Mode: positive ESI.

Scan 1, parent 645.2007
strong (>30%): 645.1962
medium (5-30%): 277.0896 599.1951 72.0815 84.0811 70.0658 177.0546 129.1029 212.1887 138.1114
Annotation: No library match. No confident formula. By mass alone: 129.1029 C6H13N2O+, 84.0811 C5H10N+, 72.0815 C4H10N+, 70.0658 C4H8N+. Possible markers: 84.0811 (lysine or pipecolate immonium), 70.0658 (proline immonium). RT = 391 s

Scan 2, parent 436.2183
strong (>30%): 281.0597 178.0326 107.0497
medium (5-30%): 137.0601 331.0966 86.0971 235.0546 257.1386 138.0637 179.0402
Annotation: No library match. No confident formula. By mass alone: 107.0497 C7H7O+, 86.0971 C5H12N+. RT = 393 s

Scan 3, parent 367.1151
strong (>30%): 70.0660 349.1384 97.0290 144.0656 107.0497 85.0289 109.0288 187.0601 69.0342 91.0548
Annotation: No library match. No confident formula. By mass alone: 109.0288 C6H5O2+, 107.0497 C7H7O+, 97.0290 C5H5O2+, 91.0548 C7H7+, 85.0289 C4H5O2+, 69.0342 C4H5O+. Possible markers: 91.0548 (benzyl or tropylium). RT = 394 s

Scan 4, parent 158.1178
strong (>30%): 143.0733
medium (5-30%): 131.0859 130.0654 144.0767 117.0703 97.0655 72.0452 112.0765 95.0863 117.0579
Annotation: Tentative composition C8H16NO2+. RT = 394 s

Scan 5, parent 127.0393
strong (>30%): 127.0394 [C6H7O3+ (precursor)]
medium (5-30%): 82.0658 69.0343 [C4H5O+]
weak (<5%): 81.0342 [C5H5O+] 109.0289 [C6H5O2+] 110.0606 100.0764 85.0291 [C4H5O2+] 109.0483 99.0447 [C5H7O2+]
Annotation: Composition C6H7O3+; not identified further. (p = 0.98). RT = 395 s

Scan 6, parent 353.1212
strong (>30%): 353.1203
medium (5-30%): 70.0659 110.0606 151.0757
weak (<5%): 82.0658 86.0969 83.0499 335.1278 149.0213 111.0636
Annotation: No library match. No confident formula. By mass alone: 110.0606 C6H8NO+, 86.0969 C5H12N+, 83.0499 C5H7O+, 82.0658 C5H8N+. Possible markers: 86.0969 (leucine or isoleucine immonium). RT = 395 s

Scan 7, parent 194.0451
strong (>30%): 137.0236 [C7H5O3+]
medium (5-30%): 98.0607 177.0549 145.0288 138.0271 166.0866 135.0445 [C8H7O2+] 166.0501 [C8H8NO3+] 177.1038 107.0498 [C7H7O+]
Annotation: Tentative composition C9H8NO4+. (p = 0.78). RT = 396 s

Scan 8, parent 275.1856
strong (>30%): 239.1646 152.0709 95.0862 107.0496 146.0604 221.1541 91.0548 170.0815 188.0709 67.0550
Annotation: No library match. No confident formula. Mass differences fit 2 H2O to 239.1646, 3 H2O to 221.1541. By mass alone: 146.0604 C9H8NO+, 95.0862 C7H11+. RT = 396 s

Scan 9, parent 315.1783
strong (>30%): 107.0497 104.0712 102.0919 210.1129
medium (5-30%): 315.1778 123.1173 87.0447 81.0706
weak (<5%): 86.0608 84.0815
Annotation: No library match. No confident formula. By mass alone: 123.1173 C9H15+, 107.0497 C7H7O+, 104.0712 C4H10NO2+, 102.0919 C5H12NO+, 87.0447 C4H7O2+, 81.0706 C6H9+. RT = 397 s

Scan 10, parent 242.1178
strong (>30%): 242.1187 [C15H16NO2+ (precursor)] 156.0811 [C11H10N+] 87.0447 [C4H7O2+]
medium (5-30%): 86.0971 224.1650 123.0445 [C7H7O2+] 62.0609 [C2H8NO+] 95.0498 [C6H7O+] 157.0847 81.0342 [C5H5O+]
Annotation: Ion C15H16NO2+, likely [M]+ of C15H16NO2; structure open. (p = 0.72). RT = 398 s

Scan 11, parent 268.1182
strong (>30%): 107.0497 [C7H7O+] 268.1185 [C13H18NO5+ (precursor)] 241.0971 233.1176 251.1277 81.0706 [C6H9+] 109.0652 [C7H9O+] 222.1128 [C12H16NO3+] 91.0547 [C7H7+] 177.0550 [C10H9O3+]
Annotation: Ion C13H18NO5+, likely [M+H]+ of C13H17NO5; structure open. (p = 0.74). RT = 399 s

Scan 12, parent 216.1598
strong (>30%): 155.0705 216.1599 [C11H22NO3+ (precursor)] 173.0813 111.0446 [C6H7O2+] 198.1491 [C11H20NO2+] 171.1168 174.1492 [C9H20NO2+] 129.0550 [C6H9O3+] 83.0498 [C5H7O+] 157.1015
Annotation: Tentative composition C11H22NO3+. (p = 0.83). RT = 399 s

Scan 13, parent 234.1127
strong (>30%): 105.0705 [C8H9+] 216.0639 81.0706 [C6H9+] 174.1494 150.0552 [C8H8NO2+] 156.1388 217.0980 107.0497 [C7H7O+] 217.1232 163.0755 [C10H11O2+]
Annotation: Tentative composition C13H16NO3+. (p = 0.88). RT = 400 s

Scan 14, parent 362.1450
strong (>30%): 123.0445 [C7H7O2+]
medium (5-30%): 84.0816 124.0476
weak (<5%): 107.0496 [C7H7O+] 137.0598 70.0656 167.0704 161.0601 69.0341 345.1455
Annotation: Ion C15H24NO9+, likely [M+NH4]+ of C15H20O9; structure open. (p = 0.89). RT = 400 s

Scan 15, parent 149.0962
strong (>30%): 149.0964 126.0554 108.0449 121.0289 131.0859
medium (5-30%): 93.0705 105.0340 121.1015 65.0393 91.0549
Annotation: Composition C10H13O+; not identified further. RT = 401 s

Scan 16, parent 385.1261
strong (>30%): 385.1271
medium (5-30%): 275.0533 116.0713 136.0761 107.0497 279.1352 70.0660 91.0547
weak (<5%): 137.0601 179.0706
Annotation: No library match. No confident formula. By mass alone: 136.0761 C8H10NO+, 116.0713 C5H10NO2+, 107.0497 C7H7O+, 91.0547 C7H7+. Possible markers: 136.0761 (tyrosine immonium), 91.0547 (benzyl or tropylium). RT = 402 s

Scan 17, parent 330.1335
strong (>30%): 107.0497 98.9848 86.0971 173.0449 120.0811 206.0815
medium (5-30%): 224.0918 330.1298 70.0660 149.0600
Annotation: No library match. No confident formula. By mass alone: 173.0449 C7H9O5+, 120.0811 C8H10N+, 107.0497 C7H7O+, 86.0971 C5H12N+. Possible markers: 120.0811 (phenylalanine immonium), 86.0971 (leucine or isoleucine immonium). RT = 402 s

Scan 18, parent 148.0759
strong (>30%): 126.0554 148.0760 [C9H10NO+ (precursor)] 108.0450 [C6H6NO+] 121.0289
medium (5-30%): 120.0812 [C8H10N+] 107.0497 [C7H7O+] 105.0341 [C7H5O+] 93.0705 [C7H9+] 65.0394 [C5H5+] 131.0862
Annotation: Composition C9H10NO+; not identified further. May be an in-source fragment. (p = 0.97). RT = 404 s

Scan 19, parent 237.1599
strong (>30%): 87.0448 [C4H7O2+] 237.1612 [C13H21N2O2+ (precursor)] 151.1233 [C9H15N2+]
medium (5-30%): 109.0767 [C6H9N2+] 121.0655 [C8H9O+] 220.0973 152.1268 107.0497 [C7H7O+] 220.1357 79.0551 [C6H7+]
Annotation: Tentative composition C13H21N2O2+. (p = 0.88). RT = 404 s

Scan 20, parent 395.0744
strong (>30%): 395.0739 [C16H20KO9+ (precursor)] 198.1210 137.0600 [C8H9O2+] 107.0497 [C7H7O+] 197.1176 [C11H17O3+] 138.0633
medium (5-30%): 180.1107 162.0375 179.1070 [C11H15O2+] 127.0385 [C6H7O3+]
Annotation: Tentative composition C16H20KO9+. This ion alone may not settle the call. (p = 0.71). RT = 405 s

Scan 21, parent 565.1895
strong (>30%): 271.0971 [C16H15O4+] 433.1503 [C22H25O9+] 565.1906 [C25H34NaO13+ (precursor)]
medium (5-30%): 434.1537 223.0757 [C15H11O2+] 272.1004 213.0914 [C14H13O2+] 85.0291 [C4H5O2+] 206.0555 [C9H11NaO4+•] 369.1188 [C17H21O9+]
Annotation: Ion C25H34NaO13+, likely [M+Na]+ of C25H34O13; structure open. (p = 0.79). RT = 405 s

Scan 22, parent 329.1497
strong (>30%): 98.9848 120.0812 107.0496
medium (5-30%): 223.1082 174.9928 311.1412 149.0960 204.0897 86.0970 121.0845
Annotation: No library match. No confident formula. Mass differences fit H2O to 311.1412. By mass alone: 120.0812 C8H10N+, 107.0496 C7H7O+, 86.0970 C5H12N+. Possible markers: 120.0812 (phenylalanine immonium). RT = 405 s

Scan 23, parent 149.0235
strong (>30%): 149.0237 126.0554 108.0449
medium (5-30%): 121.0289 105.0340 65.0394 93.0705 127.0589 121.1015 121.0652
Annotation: Composition C8H5O3+; not identified further. May be an in-source fragment. RT = 407 s

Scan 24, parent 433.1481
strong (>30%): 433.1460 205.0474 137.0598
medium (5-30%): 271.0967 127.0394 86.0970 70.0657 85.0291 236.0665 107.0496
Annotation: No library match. No confident formula. Mass differences fit C6H10O5 to 271.0967. By mass alone: 127.0394 C6H7O3+, 107.0496 C7H7O+, 86.0970 C5H12N+, 85.0291 C4H5O2+, 70.0657 C4H8N+. Possible markers: 70.0657 (proline immonium). RT = 408 s

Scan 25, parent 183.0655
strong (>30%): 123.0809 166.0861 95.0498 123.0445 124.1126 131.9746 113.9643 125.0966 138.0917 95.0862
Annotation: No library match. No confident formula. Mass differences fit C2H4O2 to 123.0445. By mass alone: 123.0809 C8H11O+, 123.0445 C7H7O2+, 95.0862 C7H11+, 95.0498 C6H7O+. RT = 408 s

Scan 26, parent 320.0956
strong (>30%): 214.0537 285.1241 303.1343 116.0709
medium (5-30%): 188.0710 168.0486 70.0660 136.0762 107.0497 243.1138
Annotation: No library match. No confident formula. By mass alone: 136.0762 C8H10NO+, 116.0709 C5H10NO2+, 107.0497 C7H7O+. Possible markers: 136.0762 (tyrosine immonium). RT = 409 s

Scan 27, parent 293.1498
strong (>30%): 239.1647 95.0862 [C7H11+] 221.1539 [C14H21O2+]
medium (5-30%): 67.0551 [C5H7+] 81.0706 [C6H9+] 257.1754 159.0767 [C6H11N2O3+] 119.0861 [C9H11+] 203.1436 [C14H19O+] 175.1487 [C13H19+]
Annotation: Ion C15H21N2O4+, likely [M+H]+ of C15H20N2O4; structure open. A better scan would help confirm this. (p = 0.77). RT = 409 s

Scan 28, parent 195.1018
strong (>30%): 107.0497 [C7H7O+] 195.1016 [C11H15O3+ (precursor)] 167.0706 [C9H11O3+] 163.0757 [C10H11O2+] 135.0808 [C9H11O+]
medium (5-30%): 105.0704 [C8H9+] 152.1073 180.0784 [C10H12O3+•] 108.0529 79.0549 [C6H7+]
Annotation: Ion C11H15O3+, likely [M+H]+ of C11H14O3; structure open. (p = 0.74). RT = 410 s.
Chance of each structure for C11H14O3 [M+H]+: 18% 2,6-Dimethoxy-4-(1-propenyl)phenol, CC=Cc1cc(OC)c(O)c(OC)c1; 82% none of these

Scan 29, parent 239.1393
strong (>30%): 221.1289 [C12H17N2O2+] 175.1234 [C11H15N2+] 239.1398 [C12H19N2O3+ (precursor)]
medium (5-30%): 107.0594 222.1323 95.0847 176.1268 69.0693 [C5H9+] 119.0845 175.1456
Annotation: Tentative composition C12H19N2O3+. This ion alone may not settle the call. (p = 0.83). RT = 410 s

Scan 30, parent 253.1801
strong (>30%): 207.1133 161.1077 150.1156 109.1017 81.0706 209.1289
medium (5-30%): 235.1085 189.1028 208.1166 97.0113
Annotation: Ion C15H25O3+, likely [M+H]+ of C15H24O3; structure open. Much of the strong signal is not assigned to this ion. RT = 411 s

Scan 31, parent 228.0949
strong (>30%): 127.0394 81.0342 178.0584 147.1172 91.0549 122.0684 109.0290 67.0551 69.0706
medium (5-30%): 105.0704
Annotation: Tentative composition C11H15O5+. What was isolated is the M+1 isotope of that ion. (p = 0.68). RT = 411 s

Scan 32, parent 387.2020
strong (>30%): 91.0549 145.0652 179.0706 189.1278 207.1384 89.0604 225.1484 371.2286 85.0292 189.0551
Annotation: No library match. No confident formula. Mass differences fit C6H12O6 to 207.1384. By mass alone: 91.0549 C7H7+, 89.0604 C4H9O2+, 85.0292 C4H5O2+. Possible markers: 91.0549 (benzyl or tropylium), 89.0604 (polyethylene glycol unit). RT = 411 s

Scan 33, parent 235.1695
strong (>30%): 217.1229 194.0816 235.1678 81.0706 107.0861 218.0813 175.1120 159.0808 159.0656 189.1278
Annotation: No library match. No confident formula. Mass differences fit C2H6O to 189.1278. By mass alone: 107.0861 C8H11+, 81.0706 C6H9+. RT = 412 s

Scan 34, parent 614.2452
strong (>30%): 263.0919 [C14H15O5+] 281.1021 86.0971 70.0658 407.2277
medium (5-30%): 84.0813 72.0816 264.0941 101.0715 84.0452
Annotation: Tentative composition C28H40NO14+. (p = 0.84). RT = 412 s

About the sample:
Source: Cyrtopodium glutiniferum
Mass spectrometer: Q Exactive Plus
Preparation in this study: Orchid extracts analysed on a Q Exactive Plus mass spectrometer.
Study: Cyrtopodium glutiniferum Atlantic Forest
